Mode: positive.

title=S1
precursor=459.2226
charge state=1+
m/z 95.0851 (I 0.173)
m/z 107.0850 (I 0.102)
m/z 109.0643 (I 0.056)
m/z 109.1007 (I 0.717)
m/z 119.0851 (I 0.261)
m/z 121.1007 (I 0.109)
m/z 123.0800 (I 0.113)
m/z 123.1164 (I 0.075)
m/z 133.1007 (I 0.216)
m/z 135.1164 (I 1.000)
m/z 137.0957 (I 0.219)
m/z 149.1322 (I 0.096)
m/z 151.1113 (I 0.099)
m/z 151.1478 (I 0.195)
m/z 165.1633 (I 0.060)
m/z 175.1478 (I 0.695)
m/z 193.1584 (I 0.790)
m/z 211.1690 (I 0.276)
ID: Tentatively CC1=CC(=O)CC(C)(C)C1CCC(C)OC1OC(COC(=O)CC(=O)O)C(O)C(O)C1O or a related isomer (C22H34O10, [M+H]+). tR 615 s.
Candidates for C22H34O10 [M+H]+, with the chance of each: CC1=CC(=O)CC(C)(C)C1CCC(C)OC1OC(COC(=O)CC(=O)O)C(O)C(O)C1O 0.69; not listed 0.31
Peaks: 95.0851 C7H11+; 107.0850 C8H11+; 109.0643 C7H9O+; 109.1007 C8H13+; 119.0851 C9H11+; 121.1007 C9H13+; 123.0800 C8H11O+; 123.1164 C9H15+; 133.1007 C10H13+; 135.1164 C10H15+; 137.0957 C9H13O+; 149.1322 C11H17+; 151.1113 C10H15O+; 151.1478 C11H19+; 165.1633 C12H21+; 175.1478 C13H19+; 193.1584 C13H21O+; 211.1690 C13H23O2+

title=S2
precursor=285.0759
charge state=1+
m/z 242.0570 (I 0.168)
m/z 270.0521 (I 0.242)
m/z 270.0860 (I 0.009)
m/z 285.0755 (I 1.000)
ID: Tentatively Acacetin, COc1ccc(-c2cc(=O)c3c(O)cc(O)cc3o2)cc1 or a related isomer (C16H12O5, [M+H]+). tR 616 s.
Candidates for C16H12O5 [M+H]+, with the chance of each: Acacetin, COc1ccc(-c2cc(=O)c3c(O)cc(O)cc3o2)cc1 0.21; Genkwanin, COc1cc(O)c2c(=O)cc(-c3ccc(O)cc3)oc2c1 0.08; not listed 0.71
Peaks: 242.0570 C14H10O4+•; 270.0521 C15H10O5+•; 285.0755 C16H13O5+ precursor

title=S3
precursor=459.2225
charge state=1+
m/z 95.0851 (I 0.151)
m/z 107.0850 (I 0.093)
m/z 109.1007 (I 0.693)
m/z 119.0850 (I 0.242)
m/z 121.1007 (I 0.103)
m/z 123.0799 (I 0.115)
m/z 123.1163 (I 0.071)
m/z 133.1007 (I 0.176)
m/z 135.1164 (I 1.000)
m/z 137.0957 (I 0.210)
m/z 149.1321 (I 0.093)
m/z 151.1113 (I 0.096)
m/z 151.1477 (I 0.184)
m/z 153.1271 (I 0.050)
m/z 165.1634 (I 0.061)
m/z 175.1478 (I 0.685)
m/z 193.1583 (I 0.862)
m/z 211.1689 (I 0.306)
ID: Tentatively CC1=CC(=O)CC(C)(C)C1CCC(C)OC1OC(COC(=O)CC(=O)O)C(O)C(O)C1O or a related isomer (C22H34O10, [M+H]+). tR 618 s.
Candidates for C22H34O10 [M+H]+, with the chance of each: CC1=CC(=O)CC(C)(C)C1CCC(C)OC1OC(COC(=O)CC(=O)O)C(O)C(O)C1O 0.69; not listed 0.31
Peaks: 95.0851 C7H11+; 107.0850 C8H11+; 109.1007 C8H13+; 119.0850 C9H11+; 121.1007 C9H13+; 123.0799 C8H11O+; 123.1163 C9H15+; 133.1007 C10H13+; 135.1164 C10H15+; 137.0957 C9H13O+; 149.1321 C11H17+; 151.1113 C10H15O+; 151.1477 C11H19+; 153.1271 C10H17O+; 165.1634 C12H21+; 175.1478 C13H19+; 193.1583 C13H21O+; 211.1689 C13H23O2+

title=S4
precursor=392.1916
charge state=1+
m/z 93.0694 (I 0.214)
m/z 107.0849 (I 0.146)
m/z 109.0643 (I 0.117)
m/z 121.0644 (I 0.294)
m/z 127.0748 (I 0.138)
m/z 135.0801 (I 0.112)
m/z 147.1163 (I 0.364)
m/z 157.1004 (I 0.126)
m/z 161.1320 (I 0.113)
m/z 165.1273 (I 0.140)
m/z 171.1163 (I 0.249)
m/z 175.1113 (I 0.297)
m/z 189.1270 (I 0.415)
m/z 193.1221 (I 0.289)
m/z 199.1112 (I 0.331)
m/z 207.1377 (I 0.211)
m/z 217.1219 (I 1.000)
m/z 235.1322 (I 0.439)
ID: [M+NH4]+ of C17H26O9; probably CC(CC=CCC(C)C(CC(=O)O)OC(=O)CC(=O)O)C(O)CC(=O)O or a near isomer. tR 618 s.
Candidates for C17H26O9 [M+NH4]+, with the chance of each: CC(CC=CCC(C)C(CC(=O)O)OC(=O)CC(=O)O)C(O)CC(=O)O 0.72; not listed 0.28
Peaks: 93.0694 C7H9+; 107.0849 C8H11+; 109.0643 C7H9O+; 121.0644 C8H9O+; 127.0748 C7H11O2+; 135.0801 C9H11O+; 147.1163 C11H15+; 157.1004 C12H13+; 161.1320 C12H17+; 165.1273 C11H17O+; 171.1163 C13H15+; 175.1113 C12H15O+; 189.1270 C13H17O+; 193.1221 C12H17O2+ loss of C5H13NO7; 199.1112 C14H15O+ loss of C3H15NO8; 207.1377 C13H19O2+ loss of C4H11NO7; 217.1219 C14H17O2+ loss of C3H13NO7; 235.1322 C14H19O3+ loss of C3H11NO6

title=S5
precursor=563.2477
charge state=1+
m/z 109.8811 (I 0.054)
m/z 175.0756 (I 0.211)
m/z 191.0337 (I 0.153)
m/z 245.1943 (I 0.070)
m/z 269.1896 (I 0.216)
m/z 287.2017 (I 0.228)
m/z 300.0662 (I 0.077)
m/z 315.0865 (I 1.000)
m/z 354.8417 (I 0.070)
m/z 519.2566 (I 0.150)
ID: Ion formula probably C27H40NaO11+. This ion alone may not settle the call. tR 625 s.

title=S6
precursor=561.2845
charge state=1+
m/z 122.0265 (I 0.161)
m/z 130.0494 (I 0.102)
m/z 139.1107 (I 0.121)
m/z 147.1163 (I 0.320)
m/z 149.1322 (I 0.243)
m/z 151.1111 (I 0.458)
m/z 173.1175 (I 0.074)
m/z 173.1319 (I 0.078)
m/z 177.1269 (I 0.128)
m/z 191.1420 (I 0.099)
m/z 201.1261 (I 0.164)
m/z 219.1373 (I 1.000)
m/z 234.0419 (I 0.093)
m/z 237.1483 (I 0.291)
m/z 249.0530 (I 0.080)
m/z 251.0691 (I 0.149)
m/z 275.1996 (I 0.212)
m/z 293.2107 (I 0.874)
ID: Small ions: 173.1319 C13H17+, 151.1111 C10H15O+, 149.1322 C11H17+, 147.1163 C11H15+, 130.0494 C5H8NO3+. Ranked ion formulas (unconfirmed): C26H45N2O9S+, score 0.09. tR 627 s.

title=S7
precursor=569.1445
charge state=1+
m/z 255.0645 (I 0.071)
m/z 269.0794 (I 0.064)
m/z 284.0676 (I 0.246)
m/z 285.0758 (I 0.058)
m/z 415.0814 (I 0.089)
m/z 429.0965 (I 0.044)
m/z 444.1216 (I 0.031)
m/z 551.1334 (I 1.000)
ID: Ion C32H25O10+, likely [M+H]+ of C32H24O10; structure open. tR 629 s.
Peaks: 255.0645 C15H11O4+; 269.0794 C16H13O4+; 284.0676 C16H12O5+•; 429.0965 C25H17O7+ loss of C7H8O3; 551.1334 C32H23O9+ loss of H2O

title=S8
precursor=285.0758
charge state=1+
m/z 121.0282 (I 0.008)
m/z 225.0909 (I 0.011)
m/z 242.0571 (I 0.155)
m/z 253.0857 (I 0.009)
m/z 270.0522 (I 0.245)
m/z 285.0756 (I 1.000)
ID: Tentatively Acacetin, COc1ccc(-c2cc(=O)c3c(O)cc(O)cc3o2)cc1 or a related isomer (C16H12O5, [M+H]+). tR 630 s.
Candidates for C16H12O5 [M+H]+, with the chance of each: Acacetin, COc1ccc(-c2cc(=O)c3c(O)cc(O)cc3o2)cc1 0.21; Genkwanin, COc1cc(O)c2c(=O)cc(-c3ccc(O)cc3)oc2c1 0.08; not listed 0.71
Peaks: 242.0571 C14H10O4+•; 270.0522 C15H10O5+•; 285.0756 C16H13O5+ precursor

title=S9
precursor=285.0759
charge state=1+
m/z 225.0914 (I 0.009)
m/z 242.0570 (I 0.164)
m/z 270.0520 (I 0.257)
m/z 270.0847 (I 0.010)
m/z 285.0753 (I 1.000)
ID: Tentatively Acacetin, COc1ccc(-c2cc(=O)c3c(O)cc(O)cc3o2)cc1 or a related isomer (C16H12O5, [M+H]+). tR 634 s.
Candidates for C16H12O5 [M+H]+, with the chance of each: Acacetin, COc1ccc(-c2cc(=O)c3c(O)cc(O)cc3o2)cc1 0.21; Genkwanin, COc1cc(O)c2c(=O)cc(-c3ccc(O)cc3)oc2c1 0.08; not listed 0.71
Peaks: 242.0570 C14H10O4+•; 270.0520 C15H10O5+•; 285.0753 C16H13O5+ precursor

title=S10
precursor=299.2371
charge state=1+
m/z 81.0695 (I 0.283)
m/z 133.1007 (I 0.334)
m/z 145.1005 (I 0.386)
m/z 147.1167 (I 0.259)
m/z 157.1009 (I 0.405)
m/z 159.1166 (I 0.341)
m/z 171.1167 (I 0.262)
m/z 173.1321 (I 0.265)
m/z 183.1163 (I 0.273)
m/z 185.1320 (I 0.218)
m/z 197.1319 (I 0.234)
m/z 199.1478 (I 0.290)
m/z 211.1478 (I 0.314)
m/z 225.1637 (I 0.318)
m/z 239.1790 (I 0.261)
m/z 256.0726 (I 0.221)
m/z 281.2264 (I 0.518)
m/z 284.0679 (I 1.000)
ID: Ion formula C21H31O+; adduct and structure open. tR 637 s.
Peaks: 81.0695 C6H9+; 133.1007 C10H13+ loss of C11H18O; 145.1005 C11H13+ loss of C10H18O; 147.1167 C11H15+ loss of C10H16O; 157.1009 C12H13+ loss of C9H18O; 159.1166 C12H15+ loss of C9H16O; 171.1167 C13H15+ loss of C8H16O; 173.1321 C13H17+ loss of C8H14O; 183.1163 C14H15+ loss of C7H16O; 185.1320 C14H17+ loss of C7H14O; 197.1319 C15H17+ loss of C6H14O; 199.1478 C15H19+ loss of C6H12O; 211.1478 C16H19+ loss of C5H12O; 225.1637 C17H21+ loss of C4H10O; 239.1790 C18H23+ loss of C3H8O

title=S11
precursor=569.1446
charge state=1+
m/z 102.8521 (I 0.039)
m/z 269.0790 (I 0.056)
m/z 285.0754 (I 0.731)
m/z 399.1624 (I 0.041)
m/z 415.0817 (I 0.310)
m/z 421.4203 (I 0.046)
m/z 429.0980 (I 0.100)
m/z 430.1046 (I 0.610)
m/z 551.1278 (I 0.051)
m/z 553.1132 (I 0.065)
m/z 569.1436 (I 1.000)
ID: Ion formula probably C32H25O10+. tR 639 s.

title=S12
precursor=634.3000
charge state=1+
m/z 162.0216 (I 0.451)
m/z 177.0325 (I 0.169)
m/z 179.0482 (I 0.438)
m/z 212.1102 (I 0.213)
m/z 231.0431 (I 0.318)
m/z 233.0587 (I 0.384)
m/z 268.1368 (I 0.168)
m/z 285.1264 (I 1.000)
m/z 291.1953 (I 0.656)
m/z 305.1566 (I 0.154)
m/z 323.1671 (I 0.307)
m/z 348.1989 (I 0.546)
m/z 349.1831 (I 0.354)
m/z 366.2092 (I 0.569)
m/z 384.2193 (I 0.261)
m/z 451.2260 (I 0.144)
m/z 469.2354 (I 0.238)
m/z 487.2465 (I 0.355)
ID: Ion formula probably C28H48N3O11S+. tR 641 s.
Peaks: 162.0216 C5H8NO3S+; 212.1102 C11H18NOS+; 291.1953 C18H27O3+; 305.1566 C18H25O2S+; 323.1671 C18H27O3S+; 348.1989 C20H30NO2S+; 366.2092 C20H32NO3S+; 384.2193 C20H34NO4S+; 451.2260 C19H35N2O10+ loss of C9H13NOS; 469.2354 C23H37N2O6S+ loss of C5H11NO5; 487.2465 C23H39N2O7S+ loss of C5H9NO4

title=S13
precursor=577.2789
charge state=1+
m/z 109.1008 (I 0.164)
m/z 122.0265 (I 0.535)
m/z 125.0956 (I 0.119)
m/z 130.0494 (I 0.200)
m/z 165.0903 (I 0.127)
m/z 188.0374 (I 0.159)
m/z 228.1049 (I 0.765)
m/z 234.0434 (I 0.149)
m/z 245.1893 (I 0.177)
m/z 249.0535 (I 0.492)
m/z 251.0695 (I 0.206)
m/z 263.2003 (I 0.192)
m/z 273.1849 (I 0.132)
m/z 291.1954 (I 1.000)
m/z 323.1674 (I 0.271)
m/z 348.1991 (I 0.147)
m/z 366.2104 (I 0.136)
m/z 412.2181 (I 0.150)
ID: Small ions: 130.0494 C5H8NO3+, 125.0956 C8H13O+, 109.1008 C8H13+. tR 648 s.

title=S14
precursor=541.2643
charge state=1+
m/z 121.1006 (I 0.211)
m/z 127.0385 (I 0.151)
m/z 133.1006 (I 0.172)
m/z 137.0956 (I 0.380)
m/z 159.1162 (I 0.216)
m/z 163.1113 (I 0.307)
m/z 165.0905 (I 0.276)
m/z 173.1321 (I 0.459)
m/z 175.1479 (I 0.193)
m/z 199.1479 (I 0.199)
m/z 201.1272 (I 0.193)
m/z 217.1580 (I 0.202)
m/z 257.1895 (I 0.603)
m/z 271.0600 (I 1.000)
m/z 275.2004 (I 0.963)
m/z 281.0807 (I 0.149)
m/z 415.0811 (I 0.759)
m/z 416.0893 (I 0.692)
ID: Ion C27H41O11+, likely [M+H]+ of C27H40O11; structure open. tR 648 s.
Peaks: 121.1006 C9H13+; 127.0385 C6H7O3+; 133.1006 C10H13+; 137.0956 C9H13O+; 159.1162 C12H15+; 163.1113 C11H15O+; 165.0905 C10H13O2+; 173.1321 C13H17+; 175.1479 C13H19+; 199.1479 C15H19+; 201.1272 C14H17O+; 217.1580 C15H21O+; 257.1895 C18H25O+; 271.0600 C15H11O5+; 275.2004 C18H27O2+; 281.0807 C17H13O4+

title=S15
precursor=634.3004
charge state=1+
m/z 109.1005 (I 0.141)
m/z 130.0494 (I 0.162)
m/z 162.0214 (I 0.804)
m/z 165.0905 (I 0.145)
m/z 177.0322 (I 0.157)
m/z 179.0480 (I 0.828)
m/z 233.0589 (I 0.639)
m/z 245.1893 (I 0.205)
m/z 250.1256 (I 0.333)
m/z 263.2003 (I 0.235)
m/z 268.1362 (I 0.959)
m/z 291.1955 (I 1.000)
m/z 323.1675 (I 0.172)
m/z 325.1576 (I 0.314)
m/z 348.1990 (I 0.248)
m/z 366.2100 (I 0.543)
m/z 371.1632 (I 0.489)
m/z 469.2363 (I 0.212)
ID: Ion C28H48N3O11S+, likely [M+H]+ of C28H47N3O11S; structure open. Likely class: Carboxylic acids and derivatives. tR 649 s.
Peaks: 109.1005 C8H13+; 130.0494 C5H8NO3+; 162.0214 C5H8NO3S+; 165.0905 C10H13O2+; 245.1893 C17H25O+; 250.1256 C14H20NOS+; 263.2003 C17H27O2+; 268.1362 C14H22NO2S+; 348.1990 C20H30NO2S+; 366.2100 C16H32NO8+; 371.1632 C17H27N2O5S+

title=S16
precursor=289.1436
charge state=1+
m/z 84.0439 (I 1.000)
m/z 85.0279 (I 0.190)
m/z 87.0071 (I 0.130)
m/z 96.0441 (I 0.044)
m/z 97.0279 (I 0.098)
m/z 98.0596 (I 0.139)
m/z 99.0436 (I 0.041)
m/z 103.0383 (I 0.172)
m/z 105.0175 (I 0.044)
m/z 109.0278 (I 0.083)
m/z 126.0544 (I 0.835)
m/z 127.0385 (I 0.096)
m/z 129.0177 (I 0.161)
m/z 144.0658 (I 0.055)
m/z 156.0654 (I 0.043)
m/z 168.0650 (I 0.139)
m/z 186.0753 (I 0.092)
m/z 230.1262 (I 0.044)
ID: Ion formula C17H21O4+; adduct and structure open. This scan alone may not settle the call. Much of the strong signal is not assigned to this ion. tR 649 s.

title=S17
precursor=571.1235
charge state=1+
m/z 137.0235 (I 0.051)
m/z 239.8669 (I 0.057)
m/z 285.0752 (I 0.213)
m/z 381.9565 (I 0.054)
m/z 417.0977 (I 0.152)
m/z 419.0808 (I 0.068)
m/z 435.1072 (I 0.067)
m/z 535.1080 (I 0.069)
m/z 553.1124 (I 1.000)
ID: Ion C31H23O11+, likely [M+H]+ of C31H22O11; structure open. tR 651 s.
Peaks: 137.0235 C7H5O3+; 285.0752 C16H13O5+; 435.1072 C24H19O8+ loss of C7H4O3; 553.1124 C31H21O10+ loss of H2O

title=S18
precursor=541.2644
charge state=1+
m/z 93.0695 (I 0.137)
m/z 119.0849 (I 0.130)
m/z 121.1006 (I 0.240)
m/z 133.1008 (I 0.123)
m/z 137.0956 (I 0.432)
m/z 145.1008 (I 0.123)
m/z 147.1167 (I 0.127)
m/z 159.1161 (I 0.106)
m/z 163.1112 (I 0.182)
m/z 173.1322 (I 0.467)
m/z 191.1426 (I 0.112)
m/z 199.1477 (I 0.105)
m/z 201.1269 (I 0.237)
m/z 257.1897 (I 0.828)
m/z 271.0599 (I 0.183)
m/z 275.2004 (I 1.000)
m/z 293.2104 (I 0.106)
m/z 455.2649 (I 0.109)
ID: Ion C27H41O11+, likely [M+H]+ of C27H40O11; structure open. tR 651 s.
Peaks: 93.0695 C7H9+; 119.0849 C9H11+; 121.1006 C9H13+; 133.1008 C10H13+; 137.0956 C9H13O+; 145.1008 C11H13+; 147.1167 C11H15+; 159.1161 C12H15+; 163.1112 C11H15O+; 173.1322 C13H17+; 191.1426 C13H19O+; 199.1477 C15H19+; 201.1269 C14H17O+; 257.1897 C18H25O+; 271.0599 C15H11O5+; 275.2004 C18H27O2+; 293.2104 C18H29O3+

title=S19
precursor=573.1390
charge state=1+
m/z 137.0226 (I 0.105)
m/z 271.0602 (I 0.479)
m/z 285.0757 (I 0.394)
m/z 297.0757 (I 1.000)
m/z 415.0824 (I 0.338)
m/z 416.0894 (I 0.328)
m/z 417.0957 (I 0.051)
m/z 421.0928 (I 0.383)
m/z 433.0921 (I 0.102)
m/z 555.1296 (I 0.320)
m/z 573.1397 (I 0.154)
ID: Ion formula probably C31H25O11+. This scan alone may not settle the call. tR 653 s.

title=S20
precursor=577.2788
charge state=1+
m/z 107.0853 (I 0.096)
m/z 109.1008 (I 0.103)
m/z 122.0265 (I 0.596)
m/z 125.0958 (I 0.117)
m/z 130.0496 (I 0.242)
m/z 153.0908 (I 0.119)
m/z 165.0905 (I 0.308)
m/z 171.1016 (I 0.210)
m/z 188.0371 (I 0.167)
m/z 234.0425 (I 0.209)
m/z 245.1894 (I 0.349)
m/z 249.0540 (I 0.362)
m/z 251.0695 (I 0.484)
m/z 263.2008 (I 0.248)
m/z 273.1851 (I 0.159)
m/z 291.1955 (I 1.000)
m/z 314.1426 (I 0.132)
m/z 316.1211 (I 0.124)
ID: Small ions: 165.0905 C10H13O2+, 153.0908 C9H13O2+, 130.0496 C5H8NO3+, 125.0958 C8H13O+, 109.1008 C8H13+, 107.0853 C8H11+. tR 655 s.

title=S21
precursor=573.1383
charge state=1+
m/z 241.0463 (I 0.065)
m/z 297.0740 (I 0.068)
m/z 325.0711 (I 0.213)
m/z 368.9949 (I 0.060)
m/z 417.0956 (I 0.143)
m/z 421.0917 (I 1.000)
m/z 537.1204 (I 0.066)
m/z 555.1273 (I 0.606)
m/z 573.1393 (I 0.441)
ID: Ion formula probably C31H25O11+. tR 658 s.

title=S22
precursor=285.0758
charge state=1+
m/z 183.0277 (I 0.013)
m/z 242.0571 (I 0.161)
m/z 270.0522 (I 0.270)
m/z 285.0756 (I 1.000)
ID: Tentatively Acacetin, COc1ccc(-c2cc(=O)c3c(O)cc(O)cc3o2)cc1 or a related isomer (C16H12O5, [M+H]+). tR 661 s.
Candidates for C16H12O5 [M+H]+, with the chance of each: Acacetin, COc1ccc(-c2cc(=O)c3c(O)cc(O)cc3o2)cc1 0.10; Genkwanin, COc1cc(O)c2c(=O)cc(-c3ccc(O)cc3)oc2c1 0.08; not listed 0.82
Peaks: 183.0277 C8H7O5+ loss of C8H6; 242.0571 C14H10O4+•; 270.0522 C15H10O5+•; 285.0756 C16H13O5+ precursor

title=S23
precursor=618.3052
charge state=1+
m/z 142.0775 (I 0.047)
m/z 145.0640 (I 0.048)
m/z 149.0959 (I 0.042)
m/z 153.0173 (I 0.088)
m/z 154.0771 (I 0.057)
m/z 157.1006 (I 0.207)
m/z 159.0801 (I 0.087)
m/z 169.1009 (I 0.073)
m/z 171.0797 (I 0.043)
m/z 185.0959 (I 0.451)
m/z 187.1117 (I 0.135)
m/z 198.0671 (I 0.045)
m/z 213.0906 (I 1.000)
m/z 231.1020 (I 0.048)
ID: Ion formula probably C28H48N3O10S+. This ion alone may not settle the call. tR 663 s.
Peaks: 145.0640 C10H9O+; 149.0959 C10H13O+; 153.0173 C7H5O4+; 157.1006 C12H13+; 159.0801 C11H11O+; 169.1009 C13H13+; 171.0797 C12H11O+; 185.0959 C13H13O+; 187.1117 C13H15O+

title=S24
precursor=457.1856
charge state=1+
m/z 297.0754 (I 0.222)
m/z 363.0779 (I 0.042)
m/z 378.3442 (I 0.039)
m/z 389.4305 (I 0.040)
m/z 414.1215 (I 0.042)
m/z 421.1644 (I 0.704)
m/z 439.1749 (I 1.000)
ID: Ion formula probably C25H29O8+. tR 666 s.
Candidates for C25H28O8 [M+H]+, with the chance of each: Lobaric Acid, CCCCCc1c2c(cc(O)c1C(=O)O)OC(=O)c1c(cc(OC)cc1C(=O)CCCC)O2 0.24; Lupinisoflavone M, CC(C)(O)C(O)Cc1c(O)cc2occ(-c3ccc4c(c3)CC(C(C)(C)O)O4)c(=O)c2c1O 0.06; not listed 0.70
Peaks: 297.0754 C17H13O5+ loss of C8H16O3; 439.1749 C25H27O7+ loss of H2O

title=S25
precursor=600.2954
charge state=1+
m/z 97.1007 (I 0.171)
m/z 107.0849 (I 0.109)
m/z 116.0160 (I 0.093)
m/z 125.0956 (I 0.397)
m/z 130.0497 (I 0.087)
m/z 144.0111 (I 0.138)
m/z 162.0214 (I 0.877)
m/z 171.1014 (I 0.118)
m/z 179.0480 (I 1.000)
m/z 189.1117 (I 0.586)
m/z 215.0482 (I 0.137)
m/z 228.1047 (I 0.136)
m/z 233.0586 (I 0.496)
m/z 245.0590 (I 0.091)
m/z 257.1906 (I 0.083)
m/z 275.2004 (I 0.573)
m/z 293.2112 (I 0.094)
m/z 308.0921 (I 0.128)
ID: Ion formula probably C28H46N3O9S+. tR 666 s.
Candidates for C28H45N3O9S [M+H]+, with the chance of each: CCC=CCC=CC(CC(=O)CCCCCCCC(=O)O)SCC(NC(=O)CCC(N)C(=O)O)C(=O)NCC(=O)O (in silico) 0.13; not listed 0.87
Peaks: 97.1007 C7H13+; 107.0849 C8H11+; 116.0160 C4H6NOS+; 125.0956 C8H13O+; 130.0497 C5H8NO3+; 144.0111 C5H6NO2S+; 162.0214 C5H8NO3S+; 171.1014 C9H15O3+; 189.1117 C9H17O4+; 228.1047 C11H18NO2S+; 275.2004 C18H27O2+

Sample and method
Organism: Sorghum bicolor
MS platform: Orbitrap Fusion
Material: root
Method: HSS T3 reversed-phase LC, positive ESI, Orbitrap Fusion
Strain: accession PI29
Dataset: Sorghum Root Metabolomics
